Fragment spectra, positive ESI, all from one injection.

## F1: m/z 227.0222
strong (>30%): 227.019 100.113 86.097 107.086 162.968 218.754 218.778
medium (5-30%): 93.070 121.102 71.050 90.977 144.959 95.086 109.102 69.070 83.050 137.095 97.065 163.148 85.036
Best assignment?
Low-mass fragments fit 71.050 C4H7O+, 69.070 C5H9+. RT = 3.0 min

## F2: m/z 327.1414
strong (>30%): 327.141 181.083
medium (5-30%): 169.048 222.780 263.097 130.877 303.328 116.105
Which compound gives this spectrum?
Ion formula probably C14H24NaO7+. RT = 3.0 min.
Peak assignments: 327.141 = C14H24NaO7+ precursor | 181.083 = C8H14NaO3+ | 169.048 = C6H10NaO4+

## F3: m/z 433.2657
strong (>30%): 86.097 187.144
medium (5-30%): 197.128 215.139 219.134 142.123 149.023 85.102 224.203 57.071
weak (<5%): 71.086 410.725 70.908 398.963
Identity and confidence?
C19H37N4O7+; most likely C19H36N4O7 as [M+H]+. No structure assigned. RT = 3.0 min.
Peak assignments: 219.134 = C9H19N2O4+ | 215.139 = C10H19N2O3+ | 197.128 = C10H17N2O2+ | 187.144 = C9H19N2O2+ | 149.023 = C8H5O3+ | 142.123 = C8H16NO+ | 86.097 = C5H12N+ | 85.102 = C6H13+ | 71.086 = C5H11+ | 57.071 = C4H9+

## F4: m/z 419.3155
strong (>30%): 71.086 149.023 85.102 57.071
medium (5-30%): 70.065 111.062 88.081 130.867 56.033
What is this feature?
Low-mass fragments fit 149.023 C8H5O3+, 85.102 C6H13+, 70.065 C4H8N+. Possible markers: 149.023 (phthalate). RT = 3.0 min

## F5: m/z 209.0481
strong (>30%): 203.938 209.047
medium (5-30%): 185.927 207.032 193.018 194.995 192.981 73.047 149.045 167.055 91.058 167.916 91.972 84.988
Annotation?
Reads as inorganic or metal-containing ion. RT = 3.0 min

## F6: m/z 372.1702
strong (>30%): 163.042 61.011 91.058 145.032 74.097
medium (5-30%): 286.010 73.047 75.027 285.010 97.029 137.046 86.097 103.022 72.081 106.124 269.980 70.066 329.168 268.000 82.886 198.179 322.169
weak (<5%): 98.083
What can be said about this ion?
Low-mass fragments fit 137.046 C5H5N4O+, 97.029 C5H5O2+, 86.097 C5H12N+, 74.097 C4H12N+, 72.081 C4H10N+, 70.066 C4H8N+. RT = 3.1 min

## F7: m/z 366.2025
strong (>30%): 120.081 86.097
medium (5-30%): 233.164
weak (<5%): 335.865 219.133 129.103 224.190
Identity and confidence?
[M+H]+ of C18H27N3O5; a weak lead is Phe-Leu-Ser, CC(C)CC(NC(=O)C(N)Cc1ccccc1)C(=O)NC(CO)C(=O)O or something close to it. Class: Polypeptides. RT = 3.1 min.
Possible structures for C18H27N3O5 [M+H]+ (probability): Phe-Ile-Ser, CCC(C)C(NC(=O)C(N)Cc1ccccc1)C(=O)NC(CO)C(=O)O, p=17% | Phe-Leu-Ser, CC(C)CC(NC(=O)C(N)Cc1ccccc1)C(=O)NC(CO)C(=O)O, p=17% | Leu-Phe-Ser, CC(C)CC(N)C(=O)NC(Cc1ccccc1)C(=O)NC(CO)C(=O)O, p=3% | none of these, p=63%
Peak assignments: 233.164 = C14H21N2O+ | 120.081 = C8H10N+ | 86.097 = C5H12N+

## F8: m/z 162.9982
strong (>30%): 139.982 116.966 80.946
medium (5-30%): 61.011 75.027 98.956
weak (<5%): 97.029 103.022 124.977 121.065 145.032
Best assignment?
Reads as inorganic or metal-containing ion. RT = 3.2 min

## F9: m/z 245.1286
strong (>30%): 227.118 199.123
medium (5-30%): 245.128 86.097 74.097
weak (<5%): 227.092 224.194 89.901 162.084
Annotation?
C14H17N2O2+; most likely C14H16N2O2 as [M+H]+. No structure assigned. RT = 3.3 min.
Peak assignments: 245.128 = C14H17N2O2+ precursor | 227.118 = C14H15N2O+ (H2O lost) | 199.123 = C13H15N2+ (CH2O2 lost) | 86.097 = C5H12N+ | 74.097 = C4H12N+

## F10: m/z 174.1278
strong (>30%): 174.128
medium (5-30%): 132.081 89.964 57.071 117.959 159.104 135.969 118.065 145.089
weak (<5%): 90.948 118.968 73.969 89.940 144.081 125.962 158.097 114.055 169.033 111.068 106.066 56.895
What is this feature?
Tentatively 2,2,4-Trimethyl-1,2-dihydroquinoline, CC1=CC(C)(C)Nc2ccccc21 (C12H15N, [M+H]+). RT = 3.3 min.
Possible structures for C12H15N [M+H]+ (probability): 2,2,4-Trimethyl-1,2-dihydroquinoline, CC1=CC(C)(C)Nc2ccccc21, p=60% | 3-tert-butyl-1H-indole, CC(C)(C)c1c[nH]c2ccccc12, p=6% | 2-tert-butyl-3H-indole, CC(C)(C)C1=Nc2ccccc2C1, p=4% | none of these, p=30%
Peak assignments: 174.128 = C12H16N+ precursor | 159.104 = C11H13N+• | 158.097 = C11H12N+ (CH4 lost) | 145.089 = C10H11N+• | 144.081 = C10H10N+ (C2H6 lost) | 132.081 = C9H10N+ (C3H6 lost) | 118.065 = C8H8N+ (C4H8 lost) | 106.066 = C7H8N+ (C5H8 lost) | 57.071 = C4H9+

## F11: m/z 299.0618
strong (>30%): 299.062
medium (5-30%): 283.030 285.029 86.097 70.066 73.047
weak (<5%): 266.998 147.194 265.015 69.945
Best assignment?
Reads as metal adduct ion. RT = 3.4 min

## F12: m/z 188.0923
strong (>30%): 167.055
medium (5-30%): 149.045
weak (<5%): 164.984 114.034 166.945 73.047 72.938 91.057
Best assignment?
Reads as siloxane background ion. RT = 3.4 min

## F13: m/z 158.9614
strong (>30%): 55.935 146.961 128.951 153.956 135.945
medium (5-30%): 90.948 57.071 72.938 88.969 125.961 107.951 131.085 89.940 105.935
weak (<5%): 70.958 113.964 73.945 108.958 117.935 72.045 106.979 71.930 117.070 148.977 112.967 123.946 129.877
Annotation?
Reads as inorganic or metal-containing ion. RT = 3.4 min

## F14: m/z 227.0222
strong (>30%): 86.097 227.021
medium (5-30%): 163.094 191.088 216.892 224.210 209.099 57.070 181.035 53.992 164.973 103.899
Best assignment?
Reads as inorganic or metal-containing ion. A better scan would help confirm this. RT = 3.4 min

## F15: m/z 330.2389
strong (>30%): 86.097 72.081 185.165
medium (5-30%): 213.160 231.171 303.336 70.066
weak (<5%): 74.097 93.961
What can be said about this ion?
C16H32N3O4+; most likely C16H31N3O4 as [M+H]+. No structure assigned. RT = 3.4 min.
Possible structures for C16H31N3O4 [M+H]+ (probability): Leu-Val-Val, CC(C)CC(N)C(=O)NC(C(=O)NC(C(=O)O)C(C)C)C(C)C, p=11% | Ile-Val-Val, CCC(C)C(N)C(=O)NC(C(=O)NC(C(=O)O)C(C)C)C(C)C, p=5% | Val-Ile-Val, CCC(C)C(NC(=O)C(N)C(C)C)C(=O)NC(C(=O)O)C(C)C, p=5% | Val-Leu-Val, CC(C)CC(NC(=O)C(N)C(C)C)C(=O)NC(C(=O)O)C(C)C, p=3% | none of these, p=76%
Peak assignments: 231.171 = C11H23N2O3+ (C5H9NO lost) | 213.160 = C11H21N2O2+ | 185.165 = C10H21N2O+ | 86.097 = C5H12N+ | 74.097 = C4H12N+ | 72.081 = C4H10N+ | 70.066 = C4H8N+

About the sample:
Organism: Calothrix sp. PCC 6303
Acquired on: Q Exactive HF
This injection: material: culture supernatant; extract: solid phase extraction; setting: shaking flask culture
Project: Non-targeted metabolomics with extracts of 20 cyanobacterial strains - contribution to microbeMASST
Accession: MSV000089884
